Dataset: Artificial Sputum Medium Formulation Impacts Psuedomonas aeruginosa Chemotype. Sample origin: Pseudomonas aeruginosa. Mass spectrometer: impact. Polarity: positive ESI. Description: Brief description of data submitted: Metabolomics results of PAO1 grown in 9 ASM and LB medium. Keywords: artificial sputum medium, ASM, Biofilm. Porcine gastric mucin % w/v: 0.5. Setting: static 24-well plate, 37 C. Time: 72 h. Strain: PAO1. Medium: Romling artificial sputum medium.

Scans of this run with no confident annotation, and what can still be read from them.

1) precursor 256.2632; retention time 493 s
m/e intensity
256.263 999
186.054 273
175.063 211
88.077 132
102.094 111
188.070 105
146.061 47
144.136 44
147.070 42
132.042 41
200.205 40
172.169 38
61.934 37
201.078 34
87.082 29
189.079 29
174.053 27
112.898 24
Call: Ion formula C16H34NO+; adduct and structure open. A better scan would help confirm this.

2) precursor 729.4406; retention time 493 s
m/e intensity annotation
729.440 999 precursor
437.324 214
315.106 155
531.278 95
583.384 77
438.328 55
316.107 43
239.162 41 C12H24NaO3+
184.073 32 C9H12O4+•
584.389 32
532.281 20
385.224 17
333.114 15 C12H22NaO9+
439.331 15
407.282 15
559.305 11
345.153 10
503.250 9 C24H39O11+
Call: C36H66NaO13+; most likely C36H66O13 as [M+Na]+. No structure assigned. Likely class: Fatty Acyls.
Possible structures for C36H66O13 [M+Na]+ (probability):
- CCCCCCCCCC(CC(=O)O)OC(=O)CC(CCCCCCCCC)OC1OC(C)C(O)C(O)C1OC1OC(C)C(O)C(O)C1O: 48%
- other: 52%

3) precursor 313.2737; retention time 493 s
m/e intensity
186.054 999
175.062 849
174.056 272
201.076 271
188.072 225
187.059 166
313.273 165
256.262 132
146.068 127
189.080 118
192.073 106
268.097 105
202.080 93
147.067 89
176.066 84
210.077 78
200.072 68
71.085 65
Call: Ion formula probably C19H37O3+. A better scan would help confirm this. Some main peaks are unassigned, so the spectrum may be mixed.

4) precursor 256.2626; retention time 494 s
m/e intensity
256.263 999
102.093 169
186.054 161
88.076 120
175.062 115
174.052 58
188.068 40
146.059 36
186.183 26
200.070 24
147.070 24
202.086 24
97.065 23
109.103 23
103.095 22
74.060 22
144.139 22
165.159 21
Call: Ion formula probably C16H34NO+.

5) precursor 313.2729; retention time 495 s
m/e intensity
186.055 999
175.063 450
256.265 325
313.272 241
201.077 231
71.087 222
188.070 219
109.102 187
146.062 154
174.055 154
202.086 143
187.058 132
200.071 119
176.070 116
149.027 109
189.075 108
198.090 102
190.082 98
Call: Ion formula probably C19H37O3+. A better scan would help confirm this. Some main peaks are unassigned, so the spectrum may be mixed.

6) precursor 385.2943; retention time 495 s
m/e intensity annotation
135.117 999 C10H15+
153.127 951 C10H17O+
137.133 910 C10H17+
95.086 533 C7H11+
161.133 490 C12H17+
81.070 409 C6H9+
155.144 359
119.086 290 C9H11+
183.174 279 C12H23O+
179.144 274 C12H19O+
165.162 260
125.096 239 C8H13O+
109.100 211 C8H13+
162.135 181
111.120 164
189.164 160 C14H21+
138.135 155
133.103 143
Call: Ion formula probably C22H41O5+.

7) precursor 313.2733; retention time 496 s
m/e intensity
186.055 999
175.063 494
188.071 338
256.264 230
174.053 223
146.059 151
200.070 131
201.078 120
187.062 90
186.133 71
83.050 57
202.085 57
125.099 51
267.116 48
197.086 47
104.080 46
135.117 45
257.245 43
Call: Ion formula probably C19H37O3+. A better scan would help confirm this. Some main peaks are unassigned, so the spectrum may be mixed.

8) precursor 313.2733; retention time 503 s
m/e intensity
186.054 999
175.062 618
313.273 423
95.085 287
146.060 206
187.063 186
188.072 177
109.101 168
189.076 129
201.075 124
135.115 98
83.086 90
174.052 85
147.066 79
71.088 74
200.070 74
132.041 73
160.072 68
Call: Ion formula probably C19H37O3+. A better scan would help confirm this. Some main peaks are unassigned, so the spectrum may be mixed.

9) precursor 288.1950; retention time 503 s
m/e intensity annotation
288.195 999 precursor
175.062 220 C10H9NO2+•
188.069 55
176.066 49
186.054 27
189.075 27
286.178 24
187.059 23
147.068 23 C9H9NO+•
146.060 21 C9H8NO+
159.065 14
201.074 13
174.059 11
130.066 9
190.085 9
176.098 7
214.119 7
158.068 6
Call: Ion formula C18H26NO2+; adduct and structure open. A better scan would help confirm this.

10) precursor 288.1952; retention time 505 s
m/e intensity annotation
288.195 999 precursor
175.063 222 C10H9NO2+•
176.067 49
146.059 46 C9H8NO+
188.071 44 C11H10NO2+
286.183 34
189.077 28
187.058 26
186.056 24
147.065 15
159.069 12
202.086 11 C12H12NO2+
162.057 10
190.086 8
104.070 7
204.085 6
172.074 6
286.155 6
Call: Ion formula C18H26NO2+; adduct and structure open. Likely class: Quinolines and derivatives. A better scan would help confirm this.

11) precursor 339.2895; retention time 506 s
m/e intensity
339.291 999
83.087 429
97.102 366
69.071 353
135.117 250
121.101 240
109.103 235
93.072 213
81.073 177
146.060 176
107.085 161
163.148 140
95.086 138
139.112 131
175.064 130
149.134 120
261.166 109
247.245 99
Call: Fragments with one fitting formula: 163.148 C12H19+, 139.112 C9H15O+, 135.117 C10H15+, 121.101 C9H13+, 107.085 C8H11+, 97.102 C7H13+, 69.071 C5H9+. Formula: undetermined. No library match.

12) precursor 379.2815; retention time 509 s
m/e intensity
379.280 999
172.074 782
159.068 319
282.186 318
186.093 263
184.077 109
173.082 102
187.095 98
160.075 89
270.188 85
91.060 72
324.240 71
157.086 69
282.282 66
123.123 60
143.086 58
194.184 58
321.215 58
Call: Ion formula C21H40NaO4+; adduct and structure open. Another ion of the same compound would help confirm this.

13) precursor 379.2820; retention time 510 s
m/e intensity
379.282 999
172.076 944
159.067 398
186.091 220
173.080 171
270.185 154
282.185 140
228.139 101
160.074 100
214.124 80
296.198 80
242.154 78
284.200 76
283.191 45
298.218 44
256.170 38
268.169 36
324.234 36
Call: Ion formula C21H40NaO4+; adduct and structure open. Another ion of the same compound would help confirm this. Some main peaks are unassigned, so the spectrum may be mixed.

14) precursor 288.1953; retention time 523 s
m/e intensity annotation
288.196 999 precursor
175.062 310 C10H9NO2+•
188.071 64 C11H10NO2+
186.055 62
187.057 44
286.181 44
176.068 43
189.075 29
174.053 22
147.070 21
146.058 16
130.064 15 C9H8N+
200.071 11
203.089 10
186.090 9
159.070 7
245.104 7
163.059 7
Call: Ion formula probably C18H26NO2+. A better scan would help confirm this.

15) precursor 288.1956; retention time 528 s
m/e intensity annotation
288.195 999 precursor
175.062 263 C10H9NO2+•
286.180 48
188.071 46 C11H10NO2+
187.058 42
176.067 33
186.056 28
147.067 19
146.061 17 C9H8NO+
159.068 14
189.077 14
177.071 13
202.089 12
173.077 10
163.057 10
210.080 10
93.074 9
232.062 9
Call: Ion formula C18H26NO2+; adduct and structure open. Likely class: Quinolines and derivatives. A better scan would help confirm this.

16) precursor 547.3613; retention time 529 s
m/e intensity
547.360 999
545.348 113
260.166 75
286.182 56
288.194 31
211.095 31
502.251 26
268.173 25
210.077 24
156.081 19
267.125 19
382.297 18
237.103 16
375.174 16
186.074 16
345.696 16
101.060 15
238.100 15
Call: Ion formula probably C30H52NaO7+. Another ion of the same compound would help confirm this.

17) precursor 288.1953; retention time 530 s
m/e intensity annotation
288.196 999 precursor
175.062 238 C10H9NO2+•
176.067 62
188.070 60 C11H10NO2+
186.055 46
189.075 39
146.061 27 C9H8NO+
147.066 24
286.185 24
187.058 23
202.090 19
162.055 17 C9H8NO2+
174.054 16 C10H8NO2+
210.077 11
88.078 10
130.069 9
160.082 9
164.062 8
Call: Ion formula C18H26NO2+; adduct and structure open. Likely class: Quinolines and derivatives. A better scan would help confirm this.

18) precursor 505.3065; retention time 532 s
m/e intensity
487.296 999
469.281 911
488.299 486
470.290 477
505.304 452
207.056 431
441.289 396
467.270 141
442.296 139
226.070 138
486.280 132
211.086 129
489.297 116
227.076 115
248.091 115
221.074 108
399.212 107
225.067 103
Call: Losses from the precursor: H2O to 487.296. Formula: undetermined. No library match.

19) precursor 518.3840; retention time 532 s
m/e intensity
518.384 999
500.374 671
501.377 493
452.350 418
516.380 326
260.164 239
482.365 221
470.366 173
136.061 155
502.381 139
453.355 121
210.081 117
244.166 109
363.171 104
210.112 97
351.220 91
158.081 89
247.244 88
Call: Ion formula probably C31H52NO5+.

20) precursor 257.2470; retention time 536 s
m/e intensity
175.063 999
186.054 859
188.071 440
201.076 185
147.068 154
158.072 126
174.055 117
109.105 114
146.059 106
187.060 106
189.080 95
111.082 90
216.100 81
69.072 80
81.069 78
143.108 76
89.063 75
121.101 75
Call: Ion formula probably C16H33O2+. A better scan would help confirm this. Some main peaks are unassigned, so the spectrum may be mixed.

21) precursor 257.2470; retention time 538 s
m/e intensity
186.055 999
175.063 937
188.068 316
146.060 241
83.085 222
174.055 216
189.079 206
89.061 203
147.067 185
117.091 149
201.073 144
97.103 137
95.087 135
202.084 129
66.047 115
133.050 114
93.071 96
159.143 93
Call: Ion formula probably C16H33O2+. Some main peaks are unassigned, so the spectrum may be mixed.

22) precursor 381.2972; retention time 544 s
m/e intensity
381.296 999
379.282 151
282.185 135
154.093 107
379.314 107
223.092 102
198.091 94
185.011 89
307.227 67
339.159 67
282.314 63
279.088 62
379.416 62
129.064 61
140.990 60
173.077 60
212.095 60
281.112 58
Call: Ion formula probably C21H42NaO4+. Another ion of the same compound would help confirm this.

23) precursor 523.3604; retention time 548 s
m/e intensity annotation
523.360 999 precursor
521.344 272
211.094 199 C9H16NaO4+
267.121 87
313.274 86 C19H37O3+
209.079 44 C9H14NaO4+
260.165 25
379.242 22
264.272 22
389.264 21 C22H38NaO4+
314.278 21
381.300 20 C23H41O4+
335.254 20 C19H36NaO3+
279.153 19
407.278 19 C22H40NaO5+
351.216 18
212.094 17
461.349 17 C25H49O7+
Call: Ion formula probably C28H52NaO7+.

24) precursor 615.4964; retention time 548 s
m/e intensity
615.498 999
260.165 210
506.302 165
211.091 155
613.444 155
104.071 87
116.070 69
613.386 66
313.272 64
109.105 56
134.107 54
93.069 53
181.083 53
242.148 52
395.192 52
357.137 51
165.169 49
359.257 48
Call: Fragments with one fitting formula: 116.070 C5H10NO2+, 104.071 C4H10NO2+, 93.069 C7H9+. Formula: undetermined. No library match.

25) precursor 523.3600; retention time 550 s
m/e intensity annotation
523.360 999 precursor
521.344 111
313.274 52 C19H37O3+
211.094 50 C9H16NaO4+
267.120 29 C12H20NaO5+
379.249 19
339.291 16 C21H39O3+
166.089 13
236.095 13
361.234 13 C20H34NaO4+
107.086 10 C8H11+
268.121 10
171.104 10
521.408 10
143.106 10 C8H15O2+
183.102 10 C10H15O3+
418.299 10
81.070 9 C6H9+
Call: Ion formula probably C28H52NaO7+. A better scan would help confirm this.
